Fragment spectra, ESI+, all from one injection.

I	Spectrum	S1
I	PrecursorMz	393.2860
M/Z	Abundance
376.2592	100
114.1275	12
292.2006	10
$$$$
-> C21H37N4O3+; most likely C21H36N4O3 as [M+H]+. No structure assigned. Estimated probability 0.87. Retention 600 s.
Peak assignments: 114.1275 = C7H16N+; 292.2006 = C16H26N3O2+; 376.2592 = C21H34N3O3+ loss of NH3

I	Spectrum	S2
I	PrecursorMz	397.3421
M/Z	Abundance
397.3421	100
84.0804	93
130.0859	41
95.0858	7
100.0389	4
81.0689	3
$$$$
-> Probably FA 17:1 amide of lysine, C23H44N2O3, as [M+H]+. Estimated probability 0.77. Retention 733 s.
Peak assignments: 84.0804 = C5H10N+; 95.0858 = C7H11+; 100.0389 = C4H6NO2+; 130.0859 = C6H12NO2+; 397.3421 = C23H45N2O3+ (precursor)

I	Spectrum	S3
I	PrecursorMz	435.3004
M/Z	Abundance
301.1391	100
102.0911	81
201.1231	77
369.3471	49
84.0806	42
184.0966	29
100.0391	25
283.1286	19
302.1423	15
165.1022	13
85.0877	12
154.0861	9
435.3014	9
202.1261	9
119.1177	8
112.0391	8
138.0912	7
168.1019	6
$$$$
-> Fragments with one fitting formula: 119.1177 C5H15N2O+, 112.0391 C5H6NO2+, 100.0391 C4H6NO2+, 84.0806 C5H10N+. Possible markers: 84.0806 (lysine or pipecolate immonium). No formula scored well. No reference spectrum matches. Retention 788 s.

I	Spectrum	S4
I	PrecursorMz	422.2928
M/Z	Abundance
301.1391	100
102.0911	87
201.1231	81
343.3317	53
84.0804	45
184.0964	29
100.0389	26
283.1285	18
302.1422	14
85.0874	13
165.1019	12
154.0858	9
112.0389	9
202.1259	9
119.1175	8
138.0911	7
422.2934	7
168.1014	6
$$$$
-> Fragments with one fitting formula: 119.1175 C5H15N2O+, 112.0389 C5H6NO2+, 100.0389 C4H6NO2+, 84.0804 C5H10N+. Possible markers: 84.0804 (lysine or pipecolate immonium). No formula scored well. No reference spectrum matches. Retention 770 s.

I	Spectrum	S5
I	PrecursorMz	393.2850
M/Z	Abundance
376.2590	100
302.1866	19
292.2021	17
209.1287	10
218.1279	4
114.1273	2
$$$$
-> Tentatively CC(C)(C)C(=O)Nc1cc(NC(=O)C(C)(C)C)cc(NC(=O)C(C)(C)C)c1 (C21H33N3O3, [M+NH4]+). Likely class: Benzene and substituted derivatives. Estimated probability 0.64. Retention 611 s.
Peak assignments: 209.1287 = C11H17N2O2+; 292.2021 = C16H26N3O2+; 302.1866 = C19H26O3+•; 376.2590 = C21H34N3O3+ loss of NH3
Possible structures for C21H33N3O3 [M+NH4]+ (probability): CC(C)(C)C(=O)Nc1cc(NC(=O)C(C)(C)C)cc(NC(=O)C(C)(C)C)c1: 0.64; N-[3,5-bis(2-methylbutanoylamino)phenyl]-2-methylbutanamide, CCC(C)C(=O)Nc1cc(NC(=O)C(C)CC)cc(NC(=O)C(C)CC)c1: 0.05; something else: 0.31

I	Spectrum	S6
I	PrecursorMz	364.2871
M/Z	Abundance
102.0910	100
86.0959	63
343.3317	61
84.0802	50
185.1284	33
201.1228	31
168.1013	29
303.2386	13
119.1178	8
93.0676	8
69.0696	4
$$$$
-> Fragments with one fitting formula: 119.1178 C5H15N2O+, 86.0959 C5H12N+, 84.0802 C5H10N+. Possible markers: 86.0959 (leucine or isoleucine immonium), 84.0802 (lysine or pipecolate immonium). No formula scored well. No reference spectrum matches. Retention 722 s.

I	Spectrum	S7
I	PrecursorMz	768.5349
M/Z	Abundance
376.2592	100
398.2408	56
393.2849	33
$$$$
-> C42H70N7O6+; most likely C21H33N3O3 as [2M+NH4]+. No structure assigned. Another ion of the same compound would help confirm this. Estimated probability 0.70. Retention 629 s.
Peak assignments: 376.2592 = C21H34N3O3+; 393.2849 = C21H37N4O3+; 398.2408 = C18H32N5O5+

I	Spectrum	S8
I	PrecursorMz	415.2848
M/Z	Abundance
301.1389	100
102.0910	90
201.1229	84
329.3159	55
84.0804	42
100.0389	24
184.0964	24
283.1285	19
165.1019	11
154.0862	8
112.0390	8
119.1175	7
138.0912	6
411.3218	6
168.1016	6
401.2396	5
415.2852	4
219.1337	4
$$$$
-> Fragments with one fitting formula: 119.1175 C5H15N2O+, 112.0390 C5H6NO2+, 100.0389 C4H6NO2+, 84.0804 C5H10N+. Possible markers: 84.0804 (lysine or pipecolate immonium). No formula scored well. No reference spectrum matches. Retention 747 s.

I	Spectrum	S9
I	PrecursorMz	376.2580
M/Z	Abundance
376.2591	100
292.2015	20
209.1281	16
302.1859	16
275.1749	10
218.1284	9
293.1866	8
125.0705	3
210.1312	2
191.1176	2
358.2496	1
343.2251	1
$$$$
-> Tentatively CC(C)(C)C(=O)Nc1cc(NC(=O)C(C)(C)C)cc(NC(=O)C(C)(C)C)c1 (C21H33N3O3, [M+H]+). Likely class: Benzene and substituted derivatives. Estimated probability 0.70. Retention 631 s.
Peak assignments: 125.0705 = C6H9N2O+; 191.1176 = C11H15N2O+; 209.1281 = C11H17N2O2+; 218.1284 = C12H16N3O+; 275.1749 = C16H23N2O2+; 292.2015 = C16H26N3O2+ loss of C5H8O; 293.1866 = C16H25N2O3+ loss of C5H9N; 302.1859 = C17H24N3O2+ loss of C4H10O; 358.2496 = C21H32N3O2+ loss of H2O; 376.2591 = C21H34N3O3+ (precursor)
Possible structures for C21H33N3O3 [M+H]+ (probability): CC(C)(C)C(=O)Nc1cc(NC(=O)C(C)(C)C)cc(NC(=O)C(C)(C)C)c1: 0.70; something else: 0.30

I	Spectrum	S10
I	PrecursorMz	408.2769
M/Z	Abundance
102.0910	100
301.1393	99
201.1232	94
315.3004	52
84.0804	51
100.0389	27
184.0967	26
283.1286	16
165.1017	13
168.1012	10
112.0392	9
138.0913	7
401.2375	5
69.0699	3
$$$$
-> Fragments with one fitting formula: 112.0392 C5H6NO2+, 100.0389 C4H6NO2+, 84.0804 C5H10N+. Possible markers: 84.0804 (lysine or pipecolate immonium). No formula scored well. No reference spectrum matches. Retention 699 s.

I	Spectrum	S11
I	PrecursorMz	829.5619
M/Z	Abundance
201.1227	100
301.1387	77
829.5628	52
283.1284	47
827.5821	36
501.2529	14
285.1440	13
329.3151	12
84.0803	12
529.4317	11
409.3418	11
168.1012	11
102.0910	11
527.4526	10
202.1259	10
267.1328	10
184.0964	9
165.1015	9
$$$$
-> C41H77N6O11+; most likely C41H76N6O11 as [M+H]+. No structure assigned. Estimated probability 0.79. Retention 761 s.
Peak assignments: 84.0803 = C5H10N+; 102.0910 = C5H12NO+; 165.1015 = C9H13N2O+; 168.1012 = C9H14NO2+; 184.0964 = C9H14NO3+; 201.1227 = C9H17N2O3+; 267.1328 = C13H19N2O4+; 329.3151 = C19H41N2O2+; 409.3418 = C24H45N2O3+; 527.4526 = C29H59N4O4+; 529.4317 = C28H57N4O5+; 829.5628 = C41H77N6O11+ (precursor)
Possible structures for C41H76N6O11 [M+H]+ (probability): CCCCCCCCCCCCCC(=O)NCCCCCN(O)C(=O)CCC(=O)NCCCCCN(O)C(=O)CCC(=O)NCCCCCN(O)C(=O)CCC(=O)O (in silico): 0.14; CC(C)CCCCCCCCCCC(=O)N(O)CCCCCNC(=O)CCC(=O)N(O)CCCCCNC(=O)CCC(=O)N(O)CCCCCNC(=O)CCC(=O)O (in silico): 0.03; something else: 0.83

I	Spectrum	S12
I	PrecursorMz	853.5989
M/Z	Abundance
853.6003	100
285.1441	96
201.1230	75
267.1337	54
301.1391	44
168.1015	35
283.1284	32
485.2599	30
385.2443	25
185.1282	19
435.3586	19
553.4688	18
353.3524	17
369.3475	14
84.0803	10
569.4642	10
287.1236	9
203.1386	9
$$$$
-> Fragments with one fitting formula: 84.0803 C5H10N+. No formula scored well. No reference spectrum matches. Retention 785 s.

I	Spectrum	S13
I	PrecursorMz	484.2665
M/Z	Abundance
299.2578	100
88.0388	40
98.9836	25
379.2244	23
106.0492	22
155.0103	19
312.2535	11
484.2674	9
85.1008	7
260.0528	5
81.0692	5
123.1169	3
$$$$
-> A weak lead: LPS 15:0, C21H42NO9P, [M+H]+. Estimated probability 0.58. Retention 698 s.
Peak assignments: 81.0692 = C6H9+; 85.1008 = C6H13+; 88.0388 = C3H6NO2+; 98.9836 = H4O4P+; 106.0492 = C3H8NO3+; 155.0103 = C3H8O5P+; 260.0528 = C6H15NO8P+; 299.2578 = C18H35O3+; 312.2535 = C18H34NO3+; 379.2244 = C18H36O6P+; 484.2674 = C21H43NO9P+ (precursor)

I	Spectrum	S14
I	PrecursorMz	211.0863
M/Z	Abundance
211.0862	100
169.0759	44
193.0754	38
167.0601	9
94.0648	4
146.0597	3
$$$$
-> Tentatively 1-acetyl beta carboline, CC(=O)c1nccc2c1[nH]c1ccccc12 (C13H10N2O, [M+H]+). Estimated probability 0.57. Retention 516 s.
Peak assignments: 146.0597 = C9H8NO+ loss of C4H3N; 167.0601 = C11H7N2+ loss of C2H4O; 169.0759 = C11H9N2+ loss of C2H2O; 193.0754 = C13H9N2+ loss of H2O; 211.0862 = C13H11N2O+ (precursor)
Possible structures for C13H10N2O [M+H]+ (probability): 1-acetyl beta carboline, CC(=O)c1nccc2c1[nH]c1ccccc12: 0.57; 1-(9H-pyrido[3,4-b]indol-3-yl)ethanone, CC(=O)c1cc2c(cn1)[nH]c1ccccc12: 0.04; something else: 0.39

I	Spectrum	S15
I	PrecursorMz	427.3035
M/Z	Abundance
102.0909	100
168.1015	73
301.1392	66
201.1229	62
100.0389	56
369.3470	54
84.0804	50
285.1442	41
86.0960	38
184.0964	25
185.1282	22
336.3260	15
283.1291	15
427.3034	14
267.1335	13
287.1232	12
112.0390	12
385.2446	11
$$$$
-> Fragments with one fitting formula: 112.0390 C5H6NO2+, 100.0389 C4H6NO2+, 86.0960 C5H12N+, 84.0804 C5H10N+. Possible markers: 86.0960 (leucine or isoleucine immonium), 84.0804 (lysine or pipecolate immonium). No formula scored well. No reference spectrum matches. Retention 784 s.

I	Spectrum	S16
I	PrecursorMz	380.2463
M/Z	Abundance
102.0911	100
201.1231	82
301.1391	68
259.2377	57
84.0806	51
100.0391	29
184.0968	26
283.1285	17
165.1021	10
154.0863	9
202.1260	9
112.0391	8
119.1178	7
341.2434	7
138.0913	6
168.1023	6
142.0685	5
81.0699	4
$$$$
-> Fragments with one fitting formula: 119.1178 C5H15N2O+, 112.0391 C5H6NO2+, 100.0391 C4H6NO2+, 84.0806 C5H10N+. Possible markers: 84.0806 (lysine or pipecolate immonium). No formula scored well. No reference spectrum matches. Retention 567 s.

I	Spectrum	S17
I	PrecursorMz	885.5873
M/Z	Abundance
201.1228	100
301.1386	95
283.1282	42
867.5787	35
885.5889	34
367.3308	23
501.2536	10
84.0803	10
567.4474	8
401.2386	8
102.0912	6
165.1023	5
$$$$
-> Mass differences fit H2O to 867.5787. Fragments with one fitting formula: 84.0803 C5H10N+. No formula scored well. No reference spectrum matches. Retention 660 s.

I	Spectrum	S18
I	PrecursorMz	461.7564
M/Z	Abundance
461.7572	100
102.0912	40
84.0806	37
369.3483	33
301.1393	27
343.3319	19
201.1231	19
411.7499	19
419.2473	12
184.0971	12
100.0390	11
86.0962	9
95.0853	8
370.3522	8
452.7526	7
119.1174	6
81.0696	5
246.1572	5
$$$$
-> Fragments with one fitting formula: 119.1174 C5H15N2O+, 100.0390 C4H6NO2+, 95.0853 C7H11+, 86.0962 C5H12N+, 84.0806 C5H10N+, 81.0696 C6H9+. Possible markers: 86.0962 (leucine or isoleucine immonium), 84.0806 (lysine or pipecolate immonium). No formula scored well. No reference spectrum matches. Retention 802 s.

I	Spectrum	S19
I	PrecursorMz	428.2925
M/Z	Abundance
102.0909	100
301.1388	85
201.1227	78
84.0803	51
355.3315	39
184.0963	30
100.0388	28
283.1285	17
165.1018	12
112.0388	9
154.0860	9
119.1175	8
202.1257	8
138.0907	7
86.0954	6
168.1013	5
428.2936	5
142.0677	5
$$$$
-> Fragments with one fitting formula: 119.1175 C5H15N2O+, 112.0388 C5H6NO2+, 100.0388 C4H6NO2+, 86.0954 C5H12N+, 84.0803 C5H10N+. Possible markers: 84.0803 (lysine or pipecolate immonium). No formula scored well. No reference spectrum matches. Retention 758 s.

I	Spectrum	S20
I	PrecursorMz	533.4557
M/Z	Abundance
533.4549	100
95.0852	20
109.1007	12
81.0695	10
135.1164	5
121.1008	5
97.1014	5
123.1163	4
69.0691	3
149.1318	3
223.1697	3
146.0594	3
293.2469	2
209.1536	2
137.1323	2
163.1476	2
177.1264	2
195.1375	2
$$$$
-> Best ion formula, uncertain: C34H61O4+. Estimated probability 0.61. Retention 749 s.
Peak assignments: 69.0691 = C5H9+; 81.0695 = C6H9+; 95.0852 = C7H11+; 97.1014 = C7H13+; 109.1007 = C8H13+; 121.1008 = C9H13+; 123.1163 = C9H15+; 135.1164 = C10H15+; 137.1323 = C10H17+; 149.1318 = C11H17+; 163.1476 = C12H19+; 177.1264 = C12H17O+; 195.1375 = C12H19O2+; 209.1536 = C13H21O2+; 223.1697 = C14H23O2+; 293.2469 = C19H33O2+; 533.4549 = C34H61O4+ (precursor)

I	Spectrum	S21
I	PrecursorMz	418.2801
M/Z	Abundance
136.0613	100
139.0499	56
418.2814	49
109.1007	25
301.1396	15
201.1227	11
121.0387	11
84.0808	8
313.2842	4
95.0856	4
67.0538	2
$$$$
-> Fragments with one fitting formula: 139.0499 C6H7N2O2+, 109.1007 C8H13+, 84.0808 C5H10N+. No formula scored well. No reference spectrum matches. Retention 594 s.

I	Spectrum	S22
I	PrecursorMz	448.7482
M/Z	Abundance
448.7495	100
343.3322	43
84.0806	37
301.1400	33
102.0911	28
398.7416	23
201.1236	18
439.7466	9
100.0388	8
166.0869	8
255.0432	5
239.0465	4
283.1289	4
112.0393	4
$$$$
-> Fragments with one fitting formula: 112.0393 C5H6NO2+, 100.0388 C4H6NO2+, 84.0806 C5H10N+. Possible markers: 84.0806 (lysine or pipecolate immonium). No formula scored well. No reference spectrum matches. Retention 770 s.

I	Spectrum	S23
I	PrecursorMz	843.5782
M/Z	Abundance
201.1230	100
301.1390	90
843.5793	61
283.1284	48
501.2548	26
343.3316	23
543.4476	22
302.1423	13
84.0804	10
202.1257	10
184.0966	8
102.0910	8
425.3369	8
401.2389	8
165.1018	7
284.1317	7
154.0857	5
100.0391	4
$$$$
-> Best ion formula, uncertain: C42H79N6O11+. Estimated probability 0.59. Retention 769 s.
Peak assignments: 84.0804 = C5H10N+; 102.0910 = C5H12NO+; 154.0857 = C8H12NO2+; 165.1018 = C9H13N2O+; 184.0966 = C9H14NO3+; 201.1230 = C9H17N2O3+; 343.3316 = C20H43N2O2+; 501.2548 = C22H37N4O9+; 543.4476 = C29H59N4O5+; 843.5793 = C42H79N6O11+ (precursor)

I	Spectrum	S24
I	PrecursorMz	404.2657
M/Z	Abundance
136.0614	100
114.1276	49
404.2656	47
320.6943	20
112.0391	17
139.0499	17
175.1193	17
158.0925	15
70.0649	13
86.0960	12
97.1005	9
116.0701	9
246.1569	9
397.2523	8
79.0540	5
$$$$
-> Fragments with one fitting formula: 139.0499 C6H7N2O2+, 116.0701 C5H10NO2+, 114.1276 C7H16N+, 112.0391 C5H6NO2+, 97.1005 C7H13+, 86.0960 C5H12N+, 70.0649 C4H8N+. Candidate ion formulas, none certain: C21H34N5O3+ (score 0.35, explains 88%). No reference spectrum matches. Retention 556 s.

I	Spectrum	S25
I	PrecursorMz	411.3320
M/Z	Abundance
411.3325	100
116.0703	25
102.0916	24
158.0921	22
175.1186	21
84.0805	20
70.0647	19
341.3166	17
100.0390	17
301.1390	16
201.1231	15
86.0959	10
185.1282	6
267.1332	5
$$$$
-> C22H43N4O3+; most likely C22H42N4O3 as [M+H]+. No structure assigned. Likely class: Carboxylic acids and derivatives. A better scan would help confirm this. Estimated probability 0.91. Retention 720 s.
Peak assignments: 70.0647 = C4H8N+; 84.0805 = C5H10N+; 86.0959 = C5H12N+; 100.0390 = C4H6NO2+; 102.0916 = C5H12NO+; 116.0703 = C5H10NO2+; 158.0921 = C6H12N3O2+; 175.1186 = C6H15N4O2+; 185.1282 = C9H17N2O2+; 201.1231 = C9H17N2O3+; 341.3166 = C20H41N2O2+ loss of C2H2N2O; 411.3325 = C22H43N4O3+ (precursor)

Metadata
Organism: Pleionea
MS platform: impact II
Run details: extract: Wet; strain: Cn-H1-48; medium: agar
Project: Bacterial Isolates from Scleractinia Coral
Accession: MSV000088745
